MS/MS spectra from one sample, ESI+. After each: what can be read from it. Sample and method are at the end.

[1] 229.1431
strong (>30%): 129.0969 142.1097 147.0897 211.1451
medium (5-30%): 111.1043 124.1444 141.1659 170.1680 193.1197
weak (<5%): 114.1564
Tentative composition C12H21O4+. A better scan would help confirm this. Much of the strong signal is not assigned to this ion. Eluted at 3.7 min.

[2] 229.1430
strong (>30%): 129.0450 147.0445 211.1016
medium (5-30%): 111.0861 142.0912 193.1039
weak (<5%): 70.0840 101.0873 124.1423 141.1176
Tentative composition C12H21O4+. A better scan would help confirm this. Much of the strong signal is not assigned to this ion. Eluted at 4.8 min.

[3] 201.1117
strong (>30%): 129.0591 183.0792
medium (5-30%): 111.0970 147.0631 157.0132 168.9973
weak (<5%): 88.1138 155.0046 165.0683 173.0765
Tentative composition C10H17O4+. A better scan would help confirm this. Much of the strong signal is not assigned to this ion. Eluted at 4.8 min.

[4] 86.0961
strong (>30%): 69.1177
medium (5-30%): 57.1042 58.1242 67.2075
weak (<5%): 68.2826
Tentative composition C5H12N+. A better scan would help confirm this. Much of the strong signal is not assigned to this ion. Eluted at 5.0 min.

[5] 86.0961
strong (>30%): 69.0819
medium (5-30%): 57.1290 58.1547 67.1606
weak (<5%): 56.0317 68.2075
Tentative composition C5H12N+. A better scan would help confirm this. Much of the strong signal is not assigned to this ion. Eluted at 5.0 min.

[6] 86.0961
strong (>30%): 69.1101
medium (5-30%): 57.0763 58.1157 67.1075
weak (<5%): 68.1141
Tentative composition C5H12N+. A better scan would help confirm this. Much of the strong signal is not assigned to this ion. Eluted at 5.0 min.

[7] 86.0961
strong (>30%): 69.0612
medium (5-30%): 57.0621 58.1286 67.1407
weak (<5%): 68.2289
Ion formula C5H12N+; adduct and structure open. A better scan would help confirm this. Much of the strong signal is not assigned to this ion. Eluted at 5.0 min.

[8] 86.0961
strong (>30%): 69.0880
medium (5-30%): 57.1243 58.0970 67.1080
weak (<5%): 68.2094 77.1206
Ion formula C5H12N+; adduct and structure open. A better scan would help confirm this. Much of the strong signal is not assigned to this ion. Eluted at 5.1 min.

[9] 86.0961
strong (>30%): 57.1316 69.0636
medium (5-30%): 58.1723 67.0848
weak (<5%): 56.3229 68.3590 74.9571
Ion formula C5H12N+; adduct and structure open. A better scan would help confirm this. Much of the strong signal is not assigned to this ion. Eluted at 5.1 min.

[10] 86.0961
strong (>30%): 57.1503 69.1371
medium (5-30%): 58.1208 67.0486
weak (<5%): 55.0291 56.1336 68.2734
Ion formula C5H12N+; adduct and structure open. A better scan would help confirm this. Much of the strong signal is not assigned to this ion. Eluted at 5.2 min.

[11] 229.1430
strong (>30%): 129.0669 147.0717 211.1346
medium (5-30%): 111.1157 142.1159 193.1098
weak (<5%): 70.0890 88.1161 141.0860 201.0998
Tentative composition C12H21O4+. A better scan would help confirm this. Much of the strong signal is not assigned to this ion. Eluted at 5.2 min.

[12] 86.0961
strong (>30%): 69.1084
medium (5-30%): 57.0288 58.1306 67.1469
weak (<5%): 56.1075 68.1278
Tentative composition C5H12N+. A better scan would help confirm this. Much of the strong signal is not assigned to this ion. Eluted at 5.2 min.

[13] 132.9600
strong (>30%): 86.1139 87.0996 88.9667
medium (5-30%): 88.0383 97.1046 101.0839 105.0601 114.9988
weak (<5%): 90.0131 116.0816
Reads as inorganic or metal-containing ion. A better scan would help confirm this. (p = 0.78). Eluted at 5.5 min.

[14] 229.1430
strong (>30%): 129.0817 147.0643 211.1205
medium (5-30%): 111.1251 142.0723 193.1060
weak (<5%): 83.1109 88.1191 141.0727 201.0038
Tentative composition C12H21O4+. A better scan would help confirm this. Much of the strong signal is not assigned to this ion. Eluted at 5.6 min.

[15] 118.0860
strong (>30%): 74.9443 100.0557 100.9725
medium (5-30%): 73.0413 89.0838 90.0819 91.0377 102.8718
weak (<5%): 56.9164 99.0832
Tentative composition C5H12NO2+. Much of the strong signal is not assigned to this ion. Eluted at 5.8 min.

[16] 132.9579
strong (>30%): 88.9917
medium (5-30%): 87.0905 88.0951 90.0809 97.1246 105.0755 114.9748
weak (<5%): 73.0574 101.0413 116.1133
Reads as inorganic or metal-containing ion. A better scan would help confirm this. (p = 0.73). Eluted at 6.0 min.

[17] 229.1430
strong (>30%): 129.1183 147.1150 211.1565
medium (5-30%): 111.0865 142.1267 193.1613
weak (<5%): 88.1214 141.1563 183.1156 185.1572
Tentative composition C12H21O4+. A better scan would help confirm this. Much of the strong signal is not assigned to this ion. Eluted at 6.1 min.

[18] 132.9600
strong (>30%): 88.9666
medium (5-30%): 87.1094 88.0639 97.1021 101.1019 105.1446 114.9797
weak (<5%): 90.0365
Reads as inorganic or metal-containing ion. A better scan would help confirm this. (p = 0.78). Eluted at 6.3 min.

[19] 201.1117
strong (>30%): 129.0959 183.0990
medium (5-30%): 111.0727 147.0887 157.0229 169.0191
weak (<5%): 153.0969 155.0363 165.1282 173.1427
Tentative composition C10H17O4+. A better scan would help confirm this. Much of the strong signal is not assigned to this ion. Eluted at 6.4 min.

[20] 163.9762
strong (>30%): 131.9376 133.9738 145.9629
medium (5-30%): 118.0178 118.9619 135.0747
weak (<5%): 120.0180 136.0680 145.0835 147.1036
Reads as inorganic or metal-containing ion. A better scan would help confirm this. (p = 0.76). Eluted at 6.4 min.

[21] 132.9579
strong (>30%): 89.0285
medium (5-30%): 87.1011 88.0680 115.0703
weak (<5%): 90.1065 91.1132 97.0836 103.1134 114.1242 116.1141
Reads as inorganic or metal-containing ion. A better scan would help confirm this. (p = 0.68). Eluted at 6.4 min.

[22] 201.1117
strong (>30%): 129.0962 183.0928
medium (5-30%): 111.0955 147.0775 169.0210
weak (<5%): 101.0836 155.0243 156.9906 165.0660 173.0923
Tentative composition C10H17O4+. A better scan would help confirm this. Much of the strong signal is not assigned to this ion. Eluted at 6.9 min.

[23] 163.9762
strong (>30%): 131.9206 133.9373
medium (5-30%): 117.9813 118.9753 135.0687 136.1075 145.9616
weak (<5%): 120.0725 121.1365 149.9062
Reads as inorganic or metal-containing ion. A better scan would help confirm this. (p = 0.74). Eluted at 6.9 min.

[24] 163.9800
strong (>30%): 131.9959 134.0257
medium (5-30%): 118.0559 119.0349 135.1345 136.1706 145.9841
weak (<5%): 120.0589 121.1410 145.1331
Reads as inorganic or metal-containing ion. A better scan would help confirm this. (p = 0.78). Eluted at 7.0 min.

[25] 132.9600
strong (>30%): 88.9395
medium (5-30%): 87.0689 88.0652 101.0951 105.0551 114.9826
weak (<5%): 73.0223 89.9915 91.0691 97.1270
Reads as inorganic or metal-containing ion. A better scan would help confirm this. (p = 0.78). Eluted at 7.1 min.

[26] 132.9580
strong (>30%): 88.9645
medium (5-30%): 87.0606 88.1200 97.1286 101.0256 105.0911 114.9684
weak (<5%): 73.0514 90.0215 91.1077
Reads as inorganic or metal-containing ion. A better scan would help confirm this. (p = 0.69). Eluted at 7.2 min.

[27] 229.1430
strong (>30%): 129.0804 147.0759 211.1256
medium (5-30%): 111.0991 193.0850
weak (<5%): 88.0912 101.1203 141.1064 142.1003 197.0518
Tentative composition C12H21O4+. A better scan would help confirm this. Much of the strong signal is not assigned to this ion. Eluted at 7.6 min.

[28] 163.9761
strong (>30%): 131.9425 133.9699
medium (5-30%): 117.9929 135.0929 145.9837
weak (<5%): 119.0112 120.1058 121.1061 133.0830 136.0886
Reads as inorganic or metal-containing ion. A better scan would help confirm this. (p = 0.75). Eluted at 7.6 min.

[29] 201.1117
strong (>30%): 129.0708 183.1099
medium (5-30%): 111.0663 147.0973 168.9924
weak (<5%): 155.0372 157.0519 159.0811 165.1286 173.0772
Tentative composition C10H17O4+. A better scan would help confirm this. Eluted at 7.6 min.

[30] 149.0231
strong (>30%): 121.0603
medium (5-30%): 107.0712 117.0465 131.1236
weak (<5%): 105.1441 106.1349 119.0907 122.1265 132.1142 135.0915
Tentative composition C8H5O3+. A better scan would help confirm this. Much of the strong signal is not assigned to this ion. Eluted at 7.6 min.

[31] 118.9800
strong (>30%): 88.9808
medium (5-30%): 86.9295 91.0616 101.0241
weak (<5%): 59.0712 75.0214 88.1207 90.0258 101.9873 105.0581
Reads as inorganic or metal-containing ion. A better scan would help confirm this. (p = 0.78). Eluted at 7.8 min.

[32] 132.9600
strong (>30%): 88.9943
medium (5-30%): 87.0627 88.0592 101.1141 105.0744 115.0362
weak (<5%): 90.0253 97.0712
Reads as inorganic or metal-containing ion. A better scan would help confirm this. (p = 0.78). Eluted at 7.9 min.

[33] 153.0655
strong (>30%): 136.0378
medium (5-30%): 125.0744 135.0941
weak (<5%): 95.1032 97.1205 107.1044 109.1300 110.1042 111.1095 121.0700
Tentative composition C7H9N2O2+. (p = 0.63). Eluted at 7.9 min.
Peak assignments: 136.0378 C7H6NO2+ (loss of NH3)
Structure candidates for C7H8N2O2 [M+H]+, most likely first: N1-Methyl-4-pyridone-3-carboxamide, Cn1ccc(=O)c(C(N)=O)c1 19%; not listed 81%

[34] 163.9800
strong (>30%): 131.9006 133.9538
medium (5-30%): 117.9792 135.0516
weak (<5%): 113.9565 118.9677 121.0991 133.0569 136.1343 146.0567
Reads as inorganic or metal-containing ion. A better scan would help confirm this. (p = 0.78). Eluted at 8.0 min.

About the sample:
Sample origin: Homo sapiens
MS platform: LTQ Orbitrap Velos (Thermo Scientific)
Study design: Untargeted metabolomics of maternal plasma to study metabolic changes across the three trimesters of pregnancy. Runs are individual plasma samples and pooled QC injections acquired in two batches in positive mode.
Run details: material: maternal plasma
Title: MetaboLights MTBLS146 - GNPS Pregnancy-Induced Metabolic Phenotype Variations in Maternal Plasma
Keywords: Homo sapiens
